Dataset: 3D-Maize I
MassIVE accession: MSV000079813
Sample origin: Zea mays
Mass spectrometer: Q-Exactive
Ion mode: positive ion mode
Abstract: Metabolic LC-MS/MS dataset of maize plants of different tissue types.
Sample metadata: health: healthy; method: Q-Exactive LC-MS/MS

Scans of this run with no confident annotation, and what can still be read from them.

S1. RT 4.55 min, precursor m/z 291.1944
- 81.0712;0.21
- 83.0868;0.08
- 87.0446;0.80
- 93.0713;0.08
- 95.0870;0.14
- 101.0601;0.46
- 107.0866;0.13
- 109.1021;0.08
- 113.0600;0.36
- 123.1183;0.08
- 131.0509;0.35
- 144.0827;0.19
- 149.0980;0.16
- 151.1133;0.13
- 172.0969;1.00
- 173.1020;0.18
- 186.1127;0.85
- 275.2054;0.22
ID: Tentative composition C18H27O3+. Some main peaks are unassigned, so the spectrum may be mixed.

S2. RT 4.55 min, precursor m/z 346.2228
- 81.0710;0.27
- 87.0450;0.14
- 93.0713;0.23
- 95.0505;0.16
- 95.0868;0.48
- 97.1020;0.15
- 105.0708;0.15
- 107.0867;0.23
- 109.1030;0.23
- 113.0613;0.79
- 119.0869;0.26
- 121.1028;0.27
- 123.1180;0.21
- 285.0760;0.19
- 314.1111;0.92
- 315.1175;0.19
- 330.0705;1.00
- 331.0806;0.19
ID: Tentative composition C17H32NO6+. This scan alone may not settle the call.

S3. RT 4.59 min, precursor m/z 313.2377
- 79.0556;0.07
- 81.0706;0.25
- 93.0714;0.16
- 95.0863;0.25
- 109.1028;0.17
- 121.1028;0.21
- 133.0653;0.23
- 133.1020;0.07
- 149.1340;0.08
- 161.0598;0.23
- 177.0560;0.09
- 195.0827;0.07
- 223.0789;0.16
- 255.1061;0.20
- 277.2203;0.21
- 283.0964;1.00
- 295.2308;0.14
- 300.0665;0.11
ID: C18H33O4+; most likely C18H32O4 as [M+H]+. No structure assigned. Some main peaks are unassigned, so the spectrum may be mixed.

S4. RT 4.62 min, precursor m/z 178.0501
- 81.0705;0.04
- 91.0548;0.04 (C7H7+)
- 95.0497;0.08 (C6H7O+)
- 95.0860;0.02
- 119.0495;0.09 (C8H7O+)
- 121.1013;0.02
- 122.0604;0.10 (C7H8NO+)
- 135.0316;0.09
- 137.0599;0.24
- 141.0549;0.04
- 147.0440;0.03
- 150.0551;1.00 (C8H8NO2+)
- 151.0584;0.10
- 165.0422;0.10 (C8H7NO3+•)
- 178.0499;0.34 (C9H8NO3+ precursor)
ID: C9H8NO3+; most likely C9H7NO3 as [M+H]+. No structure assigned.

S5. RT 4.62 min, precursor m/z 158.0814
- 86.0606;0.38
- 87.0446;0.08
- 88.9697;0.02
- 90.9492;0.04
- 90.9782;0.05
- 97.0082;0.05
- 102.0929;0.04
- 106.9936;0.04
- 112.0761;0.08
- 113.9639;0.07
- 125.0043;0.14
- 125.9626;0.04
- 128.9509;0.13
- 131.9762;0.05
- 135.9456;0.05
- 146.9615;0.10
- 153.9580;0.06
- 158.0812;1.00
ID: Reads as inorganic or metal-containing ion. This scan alone may not settle the call.

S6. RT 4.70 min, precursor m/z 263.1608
- 81.0709;0.03
- 86.0612;0.06 (C4H8NO+)
- 87.0447;0.16 (C4H7O2+)
- 95.0868;0.03
- 123.0816;0.02
- 123.1177;0.02
- 131.0876;0.02
- 131.9437;0.02
- 133.0662;0.04
- 135.1181;0.03
- 158.0812;1.00 (C7H12NO3+)
- 159.0859;0.06
- 172.0967;0.17 (C8H14NO3+)
- 173.0841;0.02
- 219.1394;0.02
- 247.1730;0.03
- 263.1620;0.51 (C11H23N2O5+ precursor)
ID: Tentative composition C11H23N2O5+. This scan alone may not settle the call.

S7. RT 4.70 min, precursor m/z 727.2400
- 81.0713;0.04
- 91.0557;0.04
- 119.0494;0.09 (C8H7O+)
- 147.0441;1.00 (C9H7O2+)
- 148.0475;0.10
- 167.0703;0.17 (C9H11O3+)
- 181.0525;0.06
- 245.0807;0.80 (C14H13O4+)
- 246.0848;0.13
- 307.0952;0.08
- 339.1292;0.09 (C13H23O10+)
- 367.1167;0.13
- 368.1241;0.08
- 383.1494;0.22 (C22H23O6+)
- 399.1441;0.15 (C22H23O7+)
- 417.1621;0.07
- 563.2022;0.06
- 599.5055;0.10
ID: C40H39O13+; most likely C40H38O13 as [M+H]+. No structure assigned.
Chance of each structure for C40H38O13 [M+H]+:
COc1cc(C2OC(c3cc(OC)c(O)c(OC)c3)C(COC(=O)C=Cc3ccc(O)cc3)C2COC(=O)C=Cc2ccc(O)cc2)cc(C=O)c1O: 0.10
other: 0.90

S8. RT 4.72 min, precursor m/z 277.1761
- 86.0616;0.04
- 87.0446;0.57 (C4H7O2+)
- 91.0556;0.03
- 93.0714;0.03
- 105.0715;0.03
- 107.0868;0.03
- 149.0232;0.05 (C8H5O3+)
- 158.0815;0.06 (C7H12NO3+)
- 172.0968;1.00 (C8H14NO3+)
- 173.1004;0.12
- 277.1780;0.07 (C12H25N2O5+ precursor)
ID: Tentative composition C12H25N2O5+.
